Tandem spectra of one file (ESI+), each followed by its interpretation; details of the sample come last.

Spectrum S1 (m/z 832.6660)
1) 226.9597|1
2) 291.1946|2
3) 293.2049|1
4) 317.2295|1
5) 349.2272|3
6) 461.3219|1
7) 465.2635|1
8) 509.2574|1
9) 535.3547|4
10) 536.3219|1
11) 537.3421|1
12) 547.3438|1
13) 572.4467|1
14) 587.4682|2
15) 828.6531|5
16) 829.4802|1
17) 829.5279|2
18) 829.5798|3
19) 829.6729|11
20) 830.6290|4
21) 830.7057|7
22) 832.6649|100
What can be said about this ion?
Ion formula probably C48H91NNaO8+. Another ion of the same compound would help confirm this. RT = 610 s

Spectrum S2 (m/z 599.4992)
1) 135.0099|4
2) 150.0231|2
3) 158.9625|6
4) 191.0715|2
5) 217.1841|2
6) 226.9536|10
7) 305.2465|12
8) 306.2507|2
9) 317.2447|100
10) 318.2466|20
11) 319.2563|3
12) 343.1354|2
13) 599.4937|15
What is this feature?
Ion C37H68NaO4+, likely [M+Na]+ of C37H68O4; structure open. RT = 637 s.
Ranked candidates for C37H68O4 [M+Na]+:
  0.20 8-[(Z)-octadec-9-enoyl]oxynonadec-9-enoic acid, CCCCCCCCC=CCCCCCCCC(=O)OC(C=CCCCCCCCCC)CCCCCCC(=O)O
  0.09 methyl (Z,12R)-12-[(Z)-octadec-9-enoyl]oxyoctadec-9-enoate, CCCCCCCCC=CCCCCCCCC(=O)OC(CC=CCCCCCCCC(=O)OC)CCCCCC
  0.05 9-[(9Z,12Z)-nonadeca-9,12-dienoyl]oxyoctadecanoic acid, CCCCCCC=CCC=CCCCCCCCC(=O)OC(CCCCCCCCC)CCCCCCCC(=O)O
  0.66 not listed

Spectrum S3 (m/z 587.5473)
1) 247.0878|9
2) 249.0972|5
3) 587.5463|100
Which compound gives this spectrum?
Reads as inorganic or metal-containing ion. A better scan would help confirm this. RT = 638 s

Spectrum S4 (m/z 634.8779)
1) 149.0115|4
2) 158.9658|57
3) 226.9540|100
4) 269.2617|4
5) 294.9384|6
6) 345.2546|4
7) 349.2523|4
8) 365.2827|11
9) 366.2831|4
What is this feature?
Reads as inorganic or metal-containing ion. RT = 646 s

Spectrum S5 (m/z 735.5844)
1) 148.1248|4
2) 158.9583|4
3) 191.0339|7 <C10H7O4+>
4) 226.9517|19
5) 229.0772|4
6) 259.9659|4
7) 317.2408|11 <C19H34NaO2+>
8) 365.2204|4
9) 367.1206|4
10) 367.2451|100
11) 368.1877|5
12) 368.2474|17
13) 575.0031|4
14) 601.5217|6
15) 733.4520|4
16) 733.5715|9
17) 735.5803|73 <C46H80NaO5+ precursor>
What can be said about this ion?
Ion formula probably C46H80NaO5+. A better scan would help confirm this. RT = 682 s

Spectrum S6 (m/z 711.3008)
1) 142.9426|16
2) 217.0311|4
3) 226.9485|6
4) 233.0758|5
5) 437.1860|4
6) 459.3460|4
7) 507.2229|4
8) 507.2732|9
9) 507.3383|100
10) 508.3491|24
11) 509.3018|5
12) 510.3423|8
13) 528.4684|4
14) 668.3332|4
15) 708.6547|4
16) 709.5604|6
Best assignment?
Candidate ion formulas, none certain: C33H52NaO13S+ (score 0.09, explains 82%). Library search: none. RT = 685 s

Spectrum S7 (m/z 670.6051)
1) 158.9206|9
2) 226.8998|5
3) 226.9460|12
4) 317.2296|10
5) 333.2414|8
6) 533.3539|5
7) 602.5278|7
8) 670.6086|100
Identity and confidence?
Reads as inorganic or metal-containing ion. A better scan would help confirm this. RT = 687 s

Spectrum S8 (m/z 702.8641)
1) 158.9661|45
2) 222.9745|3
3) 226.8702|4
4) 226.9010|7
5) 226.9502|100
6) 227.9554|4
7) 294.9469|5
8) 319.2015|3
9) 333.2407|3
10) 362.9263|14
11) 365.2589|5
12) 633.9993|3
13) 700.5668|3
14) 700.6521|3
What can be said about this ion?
Reads as salt cluster ion (C7H14O21P2Na9+). A better scan would help confirm this. RT = 702 s

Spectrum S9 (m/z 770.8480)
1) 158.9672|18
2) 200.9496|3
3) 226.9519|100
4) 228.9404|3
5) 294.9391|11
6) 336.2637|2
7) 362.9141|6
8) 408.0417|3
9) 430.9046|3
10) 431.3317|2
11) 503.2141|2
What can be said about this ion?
Reads as salt cluster ion (C11H7O18F6Na10+). RT = 710 s

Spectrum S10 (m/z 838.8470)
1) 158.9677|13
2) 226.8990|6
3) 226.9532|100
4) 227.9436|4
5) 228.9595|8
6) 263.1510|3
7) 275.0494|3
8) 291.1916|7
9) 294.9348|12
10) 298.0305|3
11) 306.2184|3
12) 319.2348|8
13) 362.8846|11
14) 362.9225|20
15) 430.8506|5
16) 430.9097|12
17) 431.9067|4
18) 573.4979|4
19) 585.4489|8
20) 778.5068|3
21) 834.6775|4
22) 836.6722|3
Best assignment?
Reads as salt cluster ion (C12H8O20F6Na11+). RT = 717 s

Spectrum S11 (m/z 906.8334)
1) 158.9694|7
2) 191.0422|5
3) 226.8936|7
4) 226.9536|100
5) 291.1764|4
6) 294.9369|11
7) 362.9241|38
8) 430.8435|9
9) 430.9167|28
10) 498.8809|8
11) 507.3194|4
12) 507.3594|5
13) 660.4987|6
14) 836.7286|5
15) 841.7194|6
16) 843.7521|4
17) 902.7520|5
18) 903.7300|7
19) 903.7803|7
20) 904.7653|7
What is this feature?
Reads as salt cluster ion (C13H13O26Na14+). A better scan would help confirm this. RT = 717 s

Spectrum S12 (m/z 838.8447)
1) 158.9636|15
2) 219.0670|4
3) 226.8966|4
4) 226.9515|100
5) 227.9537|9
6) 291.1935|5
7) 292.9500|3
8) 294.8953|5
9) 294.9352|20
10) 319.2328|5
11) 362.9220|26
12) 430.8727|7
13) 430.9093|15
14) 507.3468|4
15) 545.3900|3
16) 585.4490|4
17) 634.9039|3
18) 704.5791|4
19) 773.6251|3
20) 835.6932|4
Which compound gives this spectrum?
Reads as salt cluster ion (C12H8O20F6Na11+). RT = 719 s

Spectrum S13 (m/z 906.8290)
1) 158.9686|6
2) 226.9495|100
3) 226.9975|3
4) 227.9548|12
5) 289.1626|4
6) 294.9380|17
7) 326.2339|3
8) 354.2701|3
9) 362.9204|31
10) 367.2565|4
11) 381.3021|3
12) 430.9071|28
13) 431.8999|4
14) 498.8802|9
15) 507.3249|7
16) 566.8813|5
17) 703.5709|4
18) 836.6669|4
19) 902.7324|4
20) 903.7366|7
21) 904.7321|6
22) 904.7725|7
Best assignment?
Reads as salt cluster ion (C13H13O26Na14+). RT = 722 s

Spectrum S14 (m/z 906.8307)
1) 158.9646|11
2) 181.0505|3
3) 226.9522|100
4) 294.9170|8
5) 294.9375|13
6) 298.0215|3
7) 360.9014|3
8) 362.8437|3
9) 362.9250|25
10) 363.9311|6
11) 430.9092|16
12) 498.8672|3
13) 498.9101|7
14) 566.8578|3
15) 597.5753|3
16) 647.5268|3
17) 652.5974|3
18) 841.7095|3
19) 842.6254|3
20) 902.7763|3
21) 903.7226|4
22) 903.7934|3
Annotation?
Reads as salt cluster ion (C13H13O26Na14+). RT = 723 s

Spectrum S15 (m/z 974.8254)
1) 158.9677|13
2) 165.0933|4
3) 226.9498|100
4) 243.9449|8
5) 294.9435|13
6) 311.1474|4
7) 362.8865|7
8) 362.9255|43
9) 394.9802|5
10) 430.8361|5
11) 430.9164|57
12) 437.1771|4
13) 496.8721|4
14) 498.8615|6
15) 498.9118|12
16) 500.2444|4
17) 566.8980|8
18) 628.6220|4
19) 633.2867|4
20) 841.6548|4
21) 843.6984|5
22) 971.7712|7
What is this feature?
Ion formula probably C63H108NO6+. A better scan would help confirm this. Some main peaks are unassigned, so the spectrum may be mixed. RT = 724 s

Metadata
Source given for the study: animalia
MS platform: maXis
Preparation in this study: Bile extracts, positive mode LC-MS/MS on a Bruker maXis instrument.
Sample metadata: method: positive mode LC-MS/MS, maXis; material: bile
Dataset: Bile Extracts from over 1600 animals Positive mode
Keywords: Bile Acids, Animals, Bile Salts
